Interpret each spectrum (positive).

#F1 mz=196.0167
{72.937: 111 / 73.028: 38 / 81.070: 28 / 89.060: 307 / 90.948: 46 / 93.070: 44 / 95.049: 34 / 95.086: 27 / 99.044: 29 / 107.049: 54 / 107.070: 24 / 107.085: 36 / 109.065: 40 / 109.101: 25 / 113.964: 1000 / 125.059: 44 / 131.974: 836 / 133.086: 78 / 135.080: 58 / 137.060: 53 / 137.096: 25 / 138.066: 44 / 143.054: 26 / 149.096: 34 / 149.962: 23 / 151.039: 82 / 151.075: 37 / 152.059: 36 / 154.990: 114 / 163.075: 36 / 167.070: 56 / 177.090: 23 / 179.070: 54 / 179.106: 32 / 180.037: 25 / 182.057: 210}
Reads as iron adduct ion (FeC6H10N3O+). tR 138 s.

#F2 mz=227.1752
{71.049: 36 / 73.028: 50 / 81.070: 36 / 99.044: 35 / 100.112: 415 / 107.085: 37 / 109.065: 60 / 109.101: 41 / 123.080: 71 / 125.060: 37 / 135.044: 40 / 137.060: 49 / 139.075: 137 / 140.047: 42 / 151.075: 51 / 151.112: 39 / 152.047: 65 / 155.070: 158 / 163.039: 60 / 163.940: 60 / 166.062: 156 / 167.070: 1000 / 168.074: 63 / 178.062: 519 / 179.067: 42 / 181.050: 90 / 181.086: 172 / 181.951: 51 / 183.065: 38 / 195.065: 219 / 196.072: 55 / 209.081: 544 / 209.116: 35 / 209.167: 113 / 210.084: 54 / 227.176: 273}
The ion is C12H23N2O2+. This scan alone may not settle the call. Much of the strong signal is not assigned to this ion. tR 139 s.

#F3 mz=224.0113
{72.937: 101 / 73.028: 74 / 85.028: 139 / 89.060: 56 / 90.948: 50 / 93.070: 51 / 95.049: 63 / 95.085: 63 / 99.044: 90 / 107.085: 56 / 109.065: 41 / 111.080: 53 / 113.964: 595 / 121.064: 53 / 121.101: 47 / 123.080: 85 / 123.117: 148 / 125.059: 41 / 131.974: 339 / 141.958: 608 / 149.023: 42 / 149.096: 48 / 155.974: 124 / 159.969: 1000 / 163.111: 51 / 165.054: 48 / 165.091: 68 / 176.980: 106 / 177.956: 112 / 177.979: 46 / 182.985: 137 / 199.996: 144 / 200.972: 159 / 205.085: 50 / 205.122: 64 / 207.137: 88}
Reads as iron adduct ion (FeC7H10N3O2+). tR 148 s.

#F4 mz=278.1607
{57.070: 13 (C4H9+) / 59.049: 6 / 71.049: 7 (C4H7O+) / 71.086: 7 (C5H11+) / 81.070: 18 (C6H9+) / 87.044: 14 (C4H7O2+) / 89.060: 21 (C4H9O2+) / 91.054: 7 (C7H7+) / 95.086: 20 (C7H11+) / 99.044: 16 (C5H7O2+) / 103.039: 18 (C4H7O3+) / 105.070: 12 (C8H9+) / 107.086: 7 (C8H11+) / 109.065: 7 (C7H9O+) / 111.044: 7 (C6H7O2+) / 123.080: 77 (C8H11O+) / 125.059: 11 (C7H9O2+) / 125.096: 13 (C8H13O+) / 136.062: 165 / 139.075: 18 (C8H11O2+) / 141.091: 27 (C8H13O2+) / 149.023: 57 (C8H5O3+) / 151.075: 53 (C9H11O2+) / 153.054: 7 / 160.063: 6 / 164.056: 19 / 167.070: 23 (C9H11O3+) / 169.086: 20 (C9H13O3+) / 178.072: 20 / 187.097: 36 (C9H15O4+ (loss of C3H9NO2)) / 213.923: 29 / 237.110: 6 / 243.086: 10 / 243.122: 111 (C12H19O5+ (loss of H2O + NH3)) / 260.151: 101 / 278.161: 1000 (precursor)}
Likely formula C12H20O6 ([M+NH4]+, ion C12H24NO6+). This scan alone may not settle the call. tR 147 s.

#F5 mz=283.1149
{81.070: 10 (C6H9+) / 84.044: 15 / 86.096: 21 / 87.044: 11 (C4H7O2+) / 89.060: 213 (C4H9O2+) / 95.049: 17 (C6H7O+) / 95.085: 10 (C7H11+) / 97.065: 10 (C6H9O+) / 99.044: 37 (C5H7O2+) / 107.070: 10 (C4H11O3+) / 107.086: 13 (C8H11+) / 109.065: 10 (C7H9O+) / 111.080: 12 (C7H11O+) / 123.080: 14 (C8H11O+) / 132.102: 16 / 133.086: 89 (C6H13O3+) / 161.096: 10 (C11H13O+) / 165.090: 10 (C10H13O2+) / 177.112: 21 (C8H17O4+) / 183.101: 12 (C10H15O3+) / 197.128: 23 / 205.122: 17 / 207.101: 12 (C12H15O3+ (loss of H5NaO3)) / 223.133: 10 / 225.109: 20 (C10H18NaO4+ (loss of C2H2O2)) / 239.148: 10 / 241.016: 15 / 243.054: 10 / 243.134: 27 / 247.131: 22 / 259.026: 33 / 260.029: 17 / 261.065: 19 / 265.114: 19 / 265.141: 88 / 283.115: 1000 (precursor)}
Ion formula probably C12H20NaO6+. This ion alone may not settle the call. tR 146 s.

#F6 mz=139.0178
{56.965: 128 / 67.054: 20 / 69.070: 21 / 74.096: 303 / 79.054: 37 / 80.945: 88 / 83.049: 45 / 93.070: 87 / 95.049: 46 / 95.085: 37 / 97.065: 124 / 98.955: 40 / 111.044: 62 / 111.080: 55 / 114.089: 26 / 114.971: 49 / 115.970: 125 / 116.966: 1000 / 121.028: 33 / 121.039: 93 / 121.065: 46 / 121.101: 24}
Formula: undetermined. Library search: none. tR 142 s.

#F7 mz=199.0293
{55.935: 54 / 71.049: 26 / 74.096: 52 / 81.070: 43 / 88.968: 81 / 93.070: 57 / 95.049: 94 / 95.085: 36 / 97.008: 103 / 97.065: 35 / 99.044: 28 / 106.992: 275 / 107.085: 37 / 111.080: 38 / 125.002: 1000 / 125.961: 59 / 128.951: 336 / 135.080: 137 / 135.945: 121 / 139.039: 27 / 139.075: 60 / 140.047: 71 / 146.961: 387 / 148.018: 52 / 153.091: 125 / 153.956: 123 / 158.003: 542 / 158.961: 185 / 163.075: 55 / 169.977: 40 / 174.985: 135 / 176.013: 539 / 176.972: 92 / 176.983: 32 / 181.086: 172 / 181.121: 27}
Formula: undetermined. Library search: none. tR 142 s.

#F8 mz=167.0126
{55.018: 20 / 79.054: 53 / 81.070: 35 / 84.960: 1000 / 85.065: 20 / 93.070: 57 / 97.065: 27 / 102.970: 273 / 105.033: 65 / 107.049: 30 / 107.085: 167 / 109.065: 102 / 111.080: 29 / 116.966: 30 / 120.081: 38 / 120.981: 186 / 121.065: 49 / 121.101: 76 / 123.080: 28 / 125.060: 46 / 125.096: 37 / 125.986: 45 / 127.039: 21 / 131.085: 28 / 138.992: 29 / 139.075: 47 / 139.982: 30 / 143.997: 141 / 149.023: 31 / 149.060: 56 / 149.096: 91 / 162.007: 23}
Reads as inorganic or metal-containing ion. tR 147 s.

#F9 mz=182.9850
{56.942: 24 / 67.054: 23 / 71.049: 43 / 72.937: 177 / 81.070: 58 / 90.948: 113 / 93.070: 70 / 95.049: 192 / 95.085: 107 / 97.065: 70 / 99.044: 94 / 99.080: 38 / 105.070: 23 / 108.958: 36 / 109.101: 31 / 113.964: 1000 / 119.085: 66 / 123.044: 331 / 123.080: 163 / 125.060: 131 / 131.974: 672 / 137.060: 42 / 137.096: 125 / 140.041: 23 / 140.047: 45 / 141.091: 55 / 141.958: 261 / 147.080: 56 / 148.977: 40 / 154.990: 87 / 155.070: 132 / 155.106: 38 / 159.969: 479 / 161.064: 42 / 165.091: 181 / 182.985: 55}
Reads as iron adduct ion (FeC5H7N2O2+). tR 147 s.

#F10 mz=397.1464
{87.044: 6 (C4H7O2+) / 140.068: 15 / 167.070: 100 (C9H11O3+) / 185.042: 32 (C6H10NaO5+) / 185.079: 5 / 219.063: 6 (C10H12NaO4+) / 234.086: 96 (C11H15NaO4+•) / 235.094: 111 (C11H16NaO4+) / 236.097: 7 / 366.127: 13 (C16H23NaO8+•) / 367.136: 14 (C16H24NaO8+ (loss of CH2O)) / 397.145: 1000 (precursor)}
[M+Na]+ of C17H26O9; a weak lead is Dihydrosyringin, COc1cc(CCCO)cc(OC)c1OC1OC(CO)C(O)C(O)C1O or something close to it. tR 136 s.
Ranked candidates for C17H26O9 [M+Na]+: 41% Dihydrosyringin, COc1cc(CCCO)cc(OC)c1OC1OC(CO)C(O)C(O)C1O | 59% none of these

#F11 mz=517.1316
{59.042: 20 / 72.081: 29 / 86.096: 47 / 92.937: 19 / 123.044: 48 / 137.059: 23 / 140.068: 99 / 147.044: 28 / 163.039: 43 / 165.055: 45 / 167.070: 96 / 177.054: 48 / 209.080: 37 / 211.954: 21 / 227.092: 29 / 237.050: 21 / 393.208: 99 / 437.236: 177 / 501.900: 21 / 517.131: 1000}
Fragments with one fitting formula: 123.044 C7H7O2+, 86.096 C5H12N+, 72.081 C4H10N+. Possible markers: 86.096 (leucine or isoleucine immonium). Formula: undetermined. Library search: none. tR 138 s.

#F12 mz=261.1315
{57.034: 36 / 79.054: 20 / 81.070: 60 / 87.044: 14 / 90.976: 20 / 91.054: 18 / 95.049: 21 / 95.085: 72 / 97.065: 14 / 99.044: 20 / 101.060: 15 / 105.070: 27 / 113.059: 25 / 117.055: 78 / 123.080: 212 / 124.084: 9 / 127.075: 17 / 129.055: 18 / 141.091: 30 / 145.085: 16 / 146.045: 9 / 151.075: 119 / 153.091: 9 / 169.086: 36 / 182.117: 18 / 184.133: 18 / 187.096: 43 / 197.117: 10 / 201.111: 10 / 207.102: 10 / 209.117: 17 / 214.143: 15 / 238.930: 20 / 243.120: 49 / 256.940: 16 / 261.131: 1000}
Losses from the precursor: H2O to 243.120. Fragments with one fitting formula: 145.085 C7H13O3+, 141.091 C8H13O2+, 129.055 C6H9O3+, 127.075 C7H11O2+, 123.080 C8H11O+, 117.055 C5H9O3+, 113.059 C6H9O2+, 105.070 C8H9+, 101.060 C5H9O2+, 99.044 C5H7O2+, 97.065 C6H9O+, 95.085 C7H11+, 95.049 C6H7O+, 91.054 C7H7+, 87.044 C4H7O2+, 81.070 C6H9+, 79.054 C6H7+, 57.034 C3H5O+. Formula: undetermined. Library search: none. tR 134 s.

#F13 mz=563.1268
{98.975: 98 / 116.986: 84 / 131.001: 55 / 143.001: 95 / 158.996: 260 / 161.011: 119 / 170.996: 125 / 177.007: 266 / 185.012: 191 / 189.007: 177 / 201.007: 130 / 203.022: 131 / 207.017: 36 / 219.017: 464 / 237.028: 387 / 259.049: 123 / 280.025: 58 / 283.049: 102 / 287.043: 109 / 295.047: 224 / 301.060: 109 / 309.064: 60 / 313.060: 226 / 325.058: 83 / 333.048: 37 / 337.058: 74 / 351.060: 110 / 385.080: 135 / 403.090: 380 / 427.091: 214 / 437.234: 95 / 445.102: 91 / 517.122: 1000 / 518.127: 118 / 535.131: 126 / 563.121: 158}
Losses from the precursor: CO to 535.131, CH2O2 to 517.122. Formula: undetermined. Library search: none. tR 139 s.

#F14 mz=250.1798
{58.065: 44 (C3H8N+) / 91.054: 495 (C7H7+) / 92.058: 19 / 102.091: 10 / 106.086: 19 / 120.080: 10 / 158.117: 237 (C8H16NO2+ (loss of C7H8)) / 159.121: 11 / 191.069: 14 / 192.078: 19 / 194.057: 40 / 208.095: 12 / 209.079: 64 / 223.095: 14 / 250.180: 1000 (precursor)}
Likely formula C15H24NO2 ([M]+, ion C15H24NO2+). Likely class: Benzene and substituted derivatives. tR 139 s.
Ranked candidates for C15H24NO2 [M]+: 23% C[N+](C)(CCCCCC(=O)O)Cc1ccccc1 (in silico) | 77% none of these

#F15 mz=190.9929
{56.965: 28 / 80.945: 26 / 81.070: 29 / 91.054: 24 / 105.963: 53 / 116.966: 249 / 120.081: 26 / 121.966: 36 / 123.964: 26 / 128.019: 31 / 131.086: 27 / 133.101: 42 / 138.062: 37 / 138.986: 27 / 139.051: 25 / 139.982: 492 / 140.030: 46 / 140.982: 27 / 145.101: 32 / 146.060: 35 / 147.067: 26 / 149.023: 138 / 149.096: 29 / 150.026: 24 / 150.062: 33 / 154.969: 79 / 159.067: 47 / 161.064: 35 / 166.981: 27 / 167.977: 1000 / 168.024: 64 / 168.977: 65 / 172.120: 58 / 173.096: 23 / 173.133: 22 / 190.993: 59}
Reads as inorganic or metal-containing ion. tR 148 s.

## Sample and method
Source given for the study: built environment
Acquired on: Q Exactive
Surface location: stair_handrail
Method: C18 positive ESI Q Exactive Plus
Setting: research building
Extract: 50% ethanol
Material: metal surface swab
Dataset: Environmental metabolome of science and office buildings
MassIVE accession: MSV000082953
